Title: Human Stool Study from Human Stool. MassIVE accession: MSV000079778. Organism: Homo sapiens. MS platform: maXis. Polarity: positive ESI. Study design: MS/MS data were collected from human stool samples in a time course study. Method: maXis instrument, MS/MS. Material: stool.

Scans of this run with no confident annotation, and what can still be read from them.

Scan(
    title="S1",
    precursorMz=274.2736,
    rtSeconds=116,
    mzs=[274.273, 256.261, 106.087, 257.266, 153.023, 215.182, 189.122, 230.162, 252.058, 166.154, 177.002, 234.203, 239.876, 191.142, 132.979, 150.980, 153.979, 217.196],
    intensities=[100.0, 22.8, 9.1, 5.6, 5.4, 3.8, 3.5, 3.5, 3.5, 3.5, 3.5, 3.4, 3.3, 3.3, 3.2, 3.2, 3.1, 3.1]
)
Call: Best ion formula, uncertain: C16H36NO2+.

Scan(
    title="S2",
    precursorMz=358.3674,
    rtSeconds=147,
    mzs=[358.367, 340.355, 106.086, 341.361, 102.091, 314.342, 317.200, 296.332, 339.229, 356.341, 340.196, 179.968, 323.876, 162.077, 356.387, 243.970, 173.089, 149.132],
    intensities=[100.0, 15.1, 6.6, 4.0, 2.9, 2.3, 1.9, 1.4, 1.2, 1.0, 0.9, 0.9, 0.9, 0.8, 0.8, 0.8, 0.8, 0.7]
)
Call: Mass differences fit H2O to 340.355. Formula candidates: C22H48NO2+ (score 0.77, explains 45%). If right, neutral C22H47NO2, [M+H]+. If C22H48NO2+: assigned ions: 340.355 C22H46NO+, 314.342 C20H44NO+, 296.332 C20H42N+, 149.132 C11H17+, 106.086 C4H12NO2+, 102.091 C5H12NO+. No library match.

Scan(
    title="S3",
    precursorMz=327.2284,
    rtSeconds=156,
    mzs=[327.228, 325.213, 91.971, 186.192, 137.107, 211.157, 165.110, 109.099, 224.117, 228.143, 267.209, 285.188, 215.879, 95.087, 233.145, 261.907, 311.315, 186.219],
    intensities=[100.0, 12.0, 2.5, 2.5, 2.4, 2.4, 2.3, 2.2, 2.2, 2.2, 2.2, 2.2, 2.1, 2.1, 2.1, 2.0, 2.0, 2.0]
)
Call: Mass differences fit C2H4O2 to 267.209. Low-mass fragments fit 95.087 C7H11+. Formula candidates: C17H31N2O4+ (score 0.13, explains 48%). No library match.

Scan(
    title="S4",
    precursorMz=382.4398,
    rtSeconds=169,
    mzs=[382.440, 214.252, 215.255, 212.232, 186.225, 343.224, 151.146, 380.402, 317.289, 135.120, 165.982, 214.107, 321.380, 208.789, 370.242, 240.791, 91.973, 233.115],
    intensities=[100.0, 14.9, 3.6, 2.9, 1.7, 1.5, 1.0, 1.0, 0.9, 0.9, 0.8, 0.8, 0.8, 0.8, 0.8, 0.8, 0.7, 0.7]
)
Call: Likely Didodecyl-dimethylammonium, CCCCCCCCCCCC[N+](C)(C)CCCCCCCCCCCC or a close isomer (C26H56N, [M]+). Class: Organonitrogen compounds.
Annotated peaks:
m/z 214.252 C14H32N+
m/z 382.440 C26H56N+ (precursor)
Possible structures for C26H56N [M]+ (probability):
Didodecyl-dimethylammonium, CCCCCCCCCCCC[N+](C)(C)CCCCCCCCCCCC, p=43%
not listed, p=57%

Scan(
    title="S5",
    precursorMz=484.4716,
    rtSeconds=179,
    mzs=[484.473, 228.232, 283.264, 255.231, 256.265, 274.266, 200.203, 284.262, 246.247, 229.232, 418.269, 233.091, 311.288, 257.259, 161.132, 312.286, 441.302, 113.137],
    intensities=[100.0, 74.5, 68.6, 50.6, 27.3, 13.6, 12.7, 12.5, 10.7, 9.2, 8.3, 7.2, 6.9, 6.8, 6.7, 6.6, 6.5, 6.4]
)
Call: Best ion formula, uncertain: C30H62NO3+.
Annotated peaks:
m/z 161.132 C12H17+
m/z 200.203 C12H26NO+
m/z 228.232 C14H30NO+
m/z 255.231 C16H31O2+
m/z 256.265 C16H34NO+
m/z 283.264 C18H35O2+
m/z 284.262 C17H34NO2+
m/z 312.286 C19H38NO2+
m/z 484.473 C30H62NO3+ (precursor)

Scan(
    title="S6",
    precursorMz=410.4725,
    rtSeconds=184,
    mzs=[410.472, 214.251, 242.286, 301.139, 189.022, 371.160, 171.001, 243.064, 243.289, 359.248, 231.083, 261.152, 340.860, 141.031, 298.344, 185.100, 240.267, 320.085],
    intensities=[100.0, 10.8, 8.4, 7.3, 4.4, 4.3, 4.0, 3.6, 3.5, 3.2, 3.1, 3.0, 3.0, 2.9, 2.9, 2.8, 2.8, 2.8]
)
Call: Best ion formula, uncertain: C28H60N+.

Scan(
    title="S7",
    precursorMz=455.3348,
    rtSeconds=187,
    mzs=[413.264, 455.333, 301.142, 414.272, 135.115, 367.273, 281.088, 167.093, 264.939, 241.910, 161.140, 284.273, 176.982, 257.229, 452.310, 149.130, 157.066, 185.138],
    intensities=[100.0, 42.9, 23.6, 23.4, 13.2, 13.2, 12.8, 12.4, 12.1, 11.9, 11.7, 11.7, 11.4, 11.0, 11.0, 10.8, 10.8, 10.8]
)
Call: Low-mass fragments fit 161.140 C6H17N4O+. No confident formula. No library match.

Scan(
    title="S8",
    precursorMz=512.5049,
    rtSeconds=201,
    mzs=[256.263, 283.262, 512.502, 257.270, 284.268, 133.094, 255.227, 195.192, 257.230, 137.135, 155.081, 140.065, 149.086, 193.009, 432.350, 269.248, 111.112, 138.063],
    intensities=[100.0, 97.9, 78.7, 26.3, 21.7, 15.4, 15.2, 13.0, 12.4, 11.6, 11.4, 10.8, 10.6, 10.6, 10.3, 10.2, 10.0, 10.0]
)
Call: Best ion formula, uncertain: C32H66NO3+.
Annotated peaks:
m/z 256.263 C16H34NO+
m/z 269.248 C17H33O2+
m/z 283.262 C18H35O2+
m/z 512.502 C32H66NO3+ (precursor)

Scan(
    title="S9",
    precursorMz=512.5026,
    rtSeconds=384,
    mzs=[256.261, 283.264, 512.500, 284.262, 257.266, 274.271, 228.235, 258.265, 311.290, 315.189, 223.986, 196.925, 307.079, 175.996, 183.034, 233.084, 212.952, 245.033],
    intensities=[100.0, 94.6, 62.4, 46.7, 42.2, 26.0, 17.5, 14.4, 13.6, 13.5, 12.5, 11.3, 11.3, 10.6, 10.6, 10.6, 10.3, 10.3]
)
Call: Best ion formula, uncertain: C32H66NO3+.
Annotated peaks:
m/z 228.235 C14H30NO+
m/z 256.261 C16H34NO+
m/z 274.271 C16H36NO2+
m/z 283.264 C18H35O2+
m/z 284.262 C17H34NO2+
m/z 512.500 C32H66NO3+ (precursor)

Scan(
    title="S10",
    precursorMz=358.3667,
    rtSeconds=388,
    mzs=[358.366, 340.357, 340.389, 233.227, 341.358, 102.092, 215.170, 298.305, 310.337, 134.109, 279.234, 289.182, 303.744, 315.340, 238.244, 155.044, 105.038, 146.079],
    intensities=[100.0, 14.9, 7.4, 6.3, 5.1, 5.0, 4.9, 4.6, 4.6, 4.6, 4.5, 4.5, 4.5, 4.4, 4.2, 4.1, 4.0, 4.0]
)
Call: Best ion formula, uncertain: C22H48NO2+.

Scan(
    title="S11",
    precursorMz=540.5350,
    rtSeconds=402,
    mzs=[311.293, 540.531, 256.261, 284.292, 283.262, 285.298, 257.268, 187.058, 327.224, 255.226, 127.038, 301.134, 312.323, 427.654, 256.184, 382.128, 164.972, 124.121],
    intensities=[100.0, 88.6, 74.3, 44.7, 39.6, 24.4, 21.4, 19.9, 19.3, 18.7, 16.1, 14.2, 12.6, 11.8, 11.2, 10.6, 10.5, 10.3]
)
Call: Best ion formula, uncertain: C34H70NO3+.
Annotated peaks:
m/z 256.261 C16H34NO+
m/z 283.262 C18H35O2+
m/z 284.292 C18H38NO+
m/z 311.293 C20H39O2+
m/z 312.323 C20H42NO+
m/z 540.531 C34H70NO3+ (precursor)

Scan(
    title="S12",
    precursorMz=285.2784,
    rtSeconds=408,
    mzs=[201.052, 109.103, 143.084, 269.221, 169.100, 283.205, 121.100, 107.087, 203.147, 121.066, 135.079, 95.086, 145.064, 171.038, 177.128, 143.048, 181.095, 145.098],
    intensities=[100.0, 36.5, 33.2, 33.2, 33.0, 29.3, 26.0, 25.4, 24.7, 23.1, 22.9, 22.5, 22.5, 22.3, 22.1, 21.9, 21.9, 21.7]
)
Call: No confident formula. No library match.

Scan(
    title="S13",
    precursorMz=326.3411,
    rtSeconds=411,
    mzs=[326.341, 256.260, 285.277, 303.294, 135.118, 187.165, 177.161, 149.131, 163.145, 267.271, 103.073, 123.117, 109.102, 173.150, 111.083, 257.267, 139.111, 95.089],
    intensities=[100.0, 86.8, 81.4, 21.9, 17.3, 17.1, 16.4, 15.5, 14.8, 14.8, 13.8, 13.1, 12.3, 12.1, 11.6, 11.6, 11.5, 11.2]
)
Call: No confident formula. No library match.

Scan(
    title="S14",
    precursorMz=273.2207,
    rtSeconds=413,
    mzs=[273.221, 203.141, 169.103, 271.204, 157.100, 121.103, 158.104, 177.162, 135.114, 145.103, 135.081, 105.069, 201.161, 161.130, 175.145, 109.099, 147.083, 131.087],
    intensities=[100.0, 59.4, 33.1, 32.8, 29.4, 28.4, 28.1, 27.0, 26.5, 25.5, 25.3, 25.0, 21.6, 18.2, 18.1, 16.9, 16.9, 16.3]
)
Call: Best ion formula, uncertain: C19H29O+. Some main peaks are unassigned, so the spectrum may be mixed.

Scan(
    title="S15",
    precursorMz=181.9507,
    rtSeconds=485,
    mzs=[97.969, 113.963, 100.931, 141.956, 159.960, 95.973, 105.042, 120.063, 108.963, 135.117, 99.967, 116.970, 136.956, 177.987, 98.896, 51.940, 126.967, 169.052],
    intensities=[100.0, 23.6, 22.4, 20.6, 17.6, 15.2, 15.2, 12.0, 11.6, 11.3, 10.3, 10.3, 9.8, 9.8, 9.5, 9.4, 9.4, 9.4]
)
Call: Reads as inorganic or metal-containing ion. A better scan would help confirm this.
